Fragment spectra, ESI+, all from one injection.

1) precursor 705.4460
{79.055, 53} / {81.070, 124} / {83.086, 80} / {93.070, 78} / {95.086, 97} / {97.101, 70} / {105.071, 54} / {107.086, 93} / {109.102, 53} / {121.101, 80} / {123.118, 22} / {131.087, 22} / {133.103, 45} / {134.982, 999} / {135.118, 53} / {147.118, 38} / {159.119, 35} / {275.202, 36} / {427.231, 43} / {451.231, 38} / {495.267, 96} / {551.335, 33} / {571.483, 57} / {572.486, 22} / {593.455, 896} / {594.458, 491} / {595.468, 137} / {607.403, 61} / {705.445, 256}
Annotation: [M+Na]+ of C38H67O8P: CCC=CCC=CCC=CCCCCCCCC(=O)OC(COC(=O)CCCCCCCC=CCCCCCC)COP(=O)(O)OC, or an isomer much like it. Elutes at 345 s.

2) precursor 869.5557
{459.217, 114} / {460.225, 67} / {461.232, 54} / {492.251, 26} / {505.218, 24} / {519.238, 42} <C32H31N4O3+> / {533.254, 999} <C33H33N4O3+> / {592.267, 346} <C35H36N4O5+•> / {593.275, 919} <C35H37N4O5+>
Annotation: Ion formula probably C55H73N4O5+. Estimated probability 0.51. Elutes at 409 s.
Ranked candidates for C55H72N4O5 [M+H]+: C=Cc1c(C)c2cc3nc(c4c5[nH]c(cc6nc(cc1[nH]2)C(C)=C6CC)c(C)c5C(=O)C4C(=O)OC)C(CCC(=O)OCC=C(C)CCC=C(C)CCCC(C)CCCC(C)C)C3C (in silico), p=0.13; not listed, p=0.87

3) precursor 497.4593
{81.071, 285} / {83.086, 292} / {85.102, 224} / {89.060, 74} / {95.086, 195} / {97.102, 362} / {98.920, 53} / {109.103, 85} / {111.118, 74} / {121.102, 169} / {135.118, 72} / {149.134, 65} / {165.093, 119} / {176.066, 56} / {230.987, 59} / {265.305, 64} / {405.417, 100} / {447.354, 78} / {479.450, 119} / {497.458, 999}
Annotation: Neutral losses: H2O to 479.450. Small ions: 135.118 C10H15+, 111.118 C8H15+, 95.086 C7H11+, 89.060 C4H9O2+, 85.102 C6H13+, 83.086 C6H11+, 81.071 C6H9+. Formula: undetermined. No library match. Elutes at 388 s.

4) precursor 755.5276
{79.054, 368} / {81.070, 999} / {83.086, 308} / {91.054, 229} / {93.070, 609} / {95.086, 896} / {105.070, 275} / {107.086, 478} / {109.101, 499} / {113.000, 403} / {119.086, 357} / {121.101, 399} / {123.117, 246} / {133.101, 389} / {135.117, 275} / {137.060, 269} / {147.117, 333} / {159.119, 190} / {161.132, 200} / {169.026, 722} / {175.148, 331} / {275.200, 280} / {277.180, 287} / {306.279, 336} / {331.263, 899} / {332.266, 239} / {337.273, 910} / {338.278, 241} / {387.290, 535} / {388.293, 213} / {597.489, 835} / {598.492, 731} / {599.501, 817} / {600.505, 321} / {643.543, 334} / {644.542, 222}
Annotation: Small ions: 161.132 C12H17+, 147.117 C11H15+, 135.117 C10H15+, 133.101 C10H13+, 123.117 C9H15+, 119.086 C9H11+, 109.101 C8H13+, 107.086 C8H11+, 105.070 C8H9+, 95.086 C7H11+, 93.070 C7H9+, 91.054 C7H7+, 83.086 C6H11+, 81.070 C6H9+, 79.054 C6H7+. Formula: undetermined. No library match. Elutes at 346 s.

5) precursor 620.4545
{79.054, 114} <C6H7+> / {81.070, 253} <C6H9+> / {83.086, 213} <C6H11+> / {91.054, 137} <C7H7+> / {93.070, 195} <C7H9+> / {95.049, 135} <C6H7O+> / {95.086, 199} <C7H11+> / {97.065, 87} <C6H9O+> / {97.101, 74} <C7H13+> / {105.070, 207} <C8H9+> / {107.086, 176} <C8H11+> / {109.065, 89} <C7H9O+> / {109.101, 153} <C8H13+> / {119.086, 253} <C9H11+> / {121.101, 172} / {125.098, 73} / {131.086, 120} <C10H11+> / {133.101, 281} <C10H13+> / {135.081, 71} <C9H11O+> / {135.117, 112} <C10H15+> / {145.101, 192} <C11H13+> / {147.117, 189} <C11H15+> / {149.096, 223} <C10H13O+> / {149.133, 68} <C11H17+> / {157.101, 70} <C12H13+> / {159.117, 160} <C12H15+> / {163.112, 211} <C11H15O+> / {173.132, 87} <C13H17+> / {223.133, 153} <C13H19O3+> / {239.179, 103} <C18H23+> / {257.190, 160} <C18H25O+> / {275.200, 999} <C18H27O2+> / {276.204, 227} / {293.211, 385} <C18H29O3+> / {294.214, 80} / {447.348, 78} <C28H47O4+>
Annotation: Ion formula probably C36H62NO7+. Estimated probability 0.81. Elutes at 336 s.

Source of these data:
Species: Zea mays
Acquired on: Q-Exactive
Preparation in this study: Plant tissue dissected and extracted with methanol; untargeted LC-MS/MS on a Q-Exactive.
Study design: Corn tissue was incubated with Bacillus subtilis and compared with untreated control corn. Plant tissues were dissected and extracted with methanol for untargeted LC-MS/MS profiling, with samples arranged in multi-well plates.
Treatment: untreated control
Material: corn plant tissue
Extract: methanol
Data set: Corn-Bacillus Interaction V
Tags: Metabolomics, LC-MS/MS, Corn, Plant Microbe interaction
